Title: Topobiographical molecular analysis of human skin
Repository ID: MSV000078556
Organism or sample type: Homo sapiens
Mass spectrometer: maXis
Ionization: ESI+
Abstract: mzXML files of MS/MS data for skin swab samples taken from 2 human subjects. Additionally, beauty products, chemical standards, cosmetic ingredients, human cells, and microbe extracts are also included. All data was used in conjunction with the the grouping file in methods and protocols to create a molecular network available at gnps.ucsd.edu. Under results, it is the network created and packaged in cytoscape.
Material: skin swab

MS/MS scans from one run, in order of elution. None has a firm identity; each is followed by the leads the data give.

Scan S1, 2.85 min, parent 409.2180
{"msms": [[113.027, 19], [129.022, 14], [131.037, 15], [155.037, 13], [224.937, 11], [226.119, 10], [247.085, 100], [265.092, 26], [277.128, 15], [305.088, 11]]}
Tentative composition C18H29N6O5+. This ion alone may not settle the call. (p = 0.75).
Assigned peaks: 247.085: C16H11N2O+ | 265.092: C11H13N4O4+ | 277.128: C13H17N4O3+

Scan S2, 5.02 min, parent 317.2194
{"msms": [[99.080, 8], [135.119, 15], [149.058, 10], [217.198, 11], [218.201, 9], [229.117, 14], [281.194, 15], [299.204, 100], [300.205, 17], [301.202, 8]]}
Tentative composition C14H29N4O4+. The call may need more than this one scan. (p = 0.62).
Structure candidates for C14H28N4O4 [M+H]+, most likely first: NCCCCCN(O)C(=O)CCC(=O)NCCCCC=NO (in silico) 0.12 | not listed 0.88
Assigned peaks: 99.080: C6H11O+ | 149.058: C9H9O2+ | 229.117: C10H17N2O4+ loss of C4H12N2 | 281.194: C14H25N4O2+ loss of 2 H2O | 299.204: C14H27N4O3+ loss of H2O

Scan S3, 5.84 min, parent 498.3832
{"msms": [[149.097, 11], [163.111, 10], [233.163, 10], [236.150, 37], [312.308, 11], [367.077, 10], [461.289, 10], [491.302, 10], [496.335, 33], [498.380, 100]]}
Tentative composition C25H55NO6P+. The selected precursor is its M+2 isotope peak.

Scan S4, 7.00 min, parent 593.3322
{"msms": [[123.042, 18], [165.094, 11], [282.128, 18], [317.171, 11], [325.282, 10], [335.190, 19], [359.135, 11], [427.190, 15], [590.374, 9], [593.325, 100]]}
Tentative composition C27H54NaO10S+. This ion alone may not settle the call. (p = 0.64).
Assigned peaks: 165.094: C7H17O2S+ | 335.190: C16H31O5S+ | 359.135: C13H27O9S+ | 593.325: precursor

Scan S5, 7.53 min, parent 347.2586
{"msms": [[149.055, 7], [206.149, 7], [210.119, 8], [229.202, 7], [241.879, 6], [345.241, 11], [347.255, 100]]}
Tentative composition C20H36NaO3+. This ion alone may not settle the call.
